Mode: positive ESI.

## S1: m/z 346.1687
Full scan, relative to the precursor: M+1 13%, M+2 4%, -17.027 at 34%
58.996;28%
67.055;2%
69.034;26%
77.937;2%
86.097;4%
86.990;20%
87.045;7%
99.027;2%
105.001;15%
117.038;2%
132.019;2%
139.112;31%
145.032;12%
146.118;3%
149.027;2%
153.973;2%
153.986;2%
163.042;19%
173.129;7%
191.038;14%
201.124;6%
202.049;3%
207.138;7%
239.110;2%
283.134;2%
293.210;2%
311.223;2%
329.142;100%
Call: Precursor loses NH3 to 329.142. Tentative formulas, best first: C16H28NO5S+ (score 0.77, explains 83%). Assuming C16H28NO5S+: main product ions: 329.142 C16H25O5S+, 207.138 C13H19O2+, 191.038 C7H11O4S+, 163.042 C6H11O3S+, 145.032 C6H9O2S+, 139.112 C9H15O+, 105.001 C3H5O2S+, 87.045 C4H7O2+, 86.990 C3H3OS+, 69.034 C4H5O+, 58.996 C2H3S+. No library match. Retention 3.1 min.

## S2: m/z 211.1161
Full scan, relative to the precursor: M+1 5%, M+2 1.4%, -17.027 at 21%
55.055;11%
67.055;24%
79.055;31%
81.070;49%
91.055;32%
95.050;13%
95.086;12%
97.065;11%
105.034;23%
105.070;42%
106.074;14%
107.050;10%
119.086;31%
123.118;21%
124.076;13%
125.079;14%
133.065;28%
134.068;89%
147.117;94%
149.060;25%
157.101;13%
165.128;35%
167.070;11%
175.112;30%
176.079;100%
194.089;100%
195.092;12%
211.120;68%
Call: Composition C11H16NO3+; not identified further. What was isolated is the M+1 isotope of that ion. Retention 3.3 min.

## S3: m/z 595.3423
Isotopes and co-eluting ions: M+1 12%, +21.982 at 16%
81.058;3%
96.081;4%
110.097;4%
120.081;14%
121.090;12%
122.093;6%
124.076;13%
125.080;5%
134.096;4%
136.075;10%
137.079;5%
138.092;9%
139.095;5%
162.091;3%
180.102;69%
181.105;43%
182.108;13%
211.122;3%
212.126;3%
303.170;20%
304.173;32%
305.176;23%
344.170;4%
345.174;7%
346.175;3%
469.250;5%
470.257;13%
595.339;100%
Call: Low-mass fragments fit 138.092 C8H12NO+, 134.096 C9H12N+, 124.076 C7H10NO+, 120.081 C8H10N+, 110.097 C7H12N+, 96.081 C6H10N+. Commonly read as 120.081 (phenylalanine immonium), though other structures fit. Formula: undetermined. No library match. Retention 3.4 min.

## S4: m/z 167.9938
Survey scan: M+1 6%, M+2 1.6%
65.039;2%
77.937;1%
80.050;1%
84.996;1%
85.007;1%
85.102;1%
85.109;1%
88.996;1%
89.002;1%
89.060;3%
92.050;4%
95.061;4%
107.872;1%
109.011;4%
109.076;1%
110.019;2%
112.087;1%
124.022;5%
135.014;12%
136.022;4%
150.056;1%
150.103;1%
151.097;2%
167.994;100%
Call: Likely 2-Mercaptobenzothiazole, Sc1nc2ccccc2s1 (C7H5NS2, [M+H]+). Likely class: Benzothiazoles. Retention 3.9 min.
Peaks: m/z 65.039 C5H5+ (loss of C2HNS2) | m/z 92.050 C6H6N+ (loss of CS2) | m/z 109.011 C6H5S+ (loss of CHNS) | m/z 110.019 C6H6S+• | m/z 124.022 C6H6NS+ (loss of CS) | m/z 135.014 C7H5NS+• | m/z 136.022 C7H6NS+ (loss of S) | m/z 167.994 C7H6NS2+ (precursor)
Structure candidates for C7H5NS2 [M+H]+, most likely first: 2-Mercaptobenzothiazole, Sc1nc2ccccc2s1, p=0.87 | something else, p=0.13

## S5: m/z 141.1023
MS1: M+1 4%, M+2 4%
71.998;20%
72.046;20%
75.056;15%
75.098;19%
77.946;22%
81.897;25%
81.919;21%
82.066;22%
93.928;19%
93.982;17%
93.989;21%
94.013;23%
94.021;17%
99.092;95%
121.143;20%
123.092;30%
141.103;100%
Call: Tentative composition C7H13N2O+. Retention 4.0 min.

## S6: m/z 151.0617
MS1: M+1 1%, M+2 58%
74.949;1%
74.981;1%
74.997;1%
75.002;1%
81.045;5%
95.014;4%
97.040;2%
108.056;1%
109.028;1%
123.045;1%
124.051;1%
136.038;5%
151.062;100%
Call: Tentative composition C6H7N4O+. Retention 4.8 min.
Peaks: m/z 81.045 C4H5N2+ (loss of C2H2N2O) | m/z 97.040 C4H5N2O+ (loss of C2H2N2) | m/z 108.056 C5H6N3+ (loss of HNCO) | m/z 109.028 C4H3N3O+• | m/z 124.051 C5H6N3O+ (loss of HCN) | m/z 136.038 C5H4N4O+• | m/z 151.062 C6H7N4O+ (precursor)

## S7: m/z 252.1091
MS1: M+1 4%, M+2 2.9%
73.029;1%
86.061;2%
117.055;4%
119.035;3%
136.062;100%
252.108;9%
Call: [M+H]+ of C10H13N5O3; best candidate, uncertain: Deoxyadenosine, Nc1ncnc2c1ncn2C1CC(O)C(CO)O1. Retention 5.2 min.
Peaks: m/z 117.055 C5H9O3+ (loss of C5H5N5) | m/z 136.062 C5H6N5+ (loss of C5H8O3) | m/z 252.108 C10H14N5O3+ (precursor)
Structure candidates for C10H13N5O3 [M+H]+, most likely first: Deoxyadenosine, Nc1ncnc2c1ncn2C1CC(O)C(CO)O1, p=0.56 | 5'-deoxyadenosine, CC1OC(n2cnc3c(N)ncnc32)C(O)C1O, p=0.05 | something else, p=0.39

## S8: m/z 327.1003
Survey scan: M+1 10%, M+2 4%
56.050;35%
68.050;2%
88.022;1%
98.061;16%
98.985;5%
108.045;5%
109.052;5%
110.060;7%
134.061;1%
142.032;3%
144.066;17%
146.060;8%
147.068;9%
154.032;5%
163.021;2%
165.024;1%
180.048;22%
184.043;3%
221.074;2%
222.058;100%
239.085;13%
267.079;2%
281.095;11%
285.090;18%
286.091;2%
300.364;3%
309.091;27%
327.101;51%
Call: Precursor loses H2O to 309.091, C2H2O to 285.090, CH2O2 to 281.095. Low-mass fragments fit 144.066 C6H10NO3+, 110.060 C6H8NO+, 108.045 C6H6NO+, 98.061 C5H8NO+, 56.050 C3H6N+. Tentative formulas, best first: C14H19N2O5S+ (score 0.40, explains 94%). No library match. Retention 5.6 min.

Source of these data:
Species: Homo sapiens
Acquired on: Thermo Q Exactive HF hybrid Orbitrap
Study design: Global polar stool metabolomics in children at high risk of peanut allergy, comparing those who developed peanut allergy with those who stayed tolerant. Stool was sampled in infancy and again in mid-childhood from the same children.
Material: feces
Time: infancy
Clinical group: peanut allergic
Sample: allergic infant: Allergic infant; chromatography: HILIC; SeQuant ZIC-pHILIC (150 x 2.1 mm,5um)
Title: Stool global metabolite levels in peanut allergy (Part 2)
Repository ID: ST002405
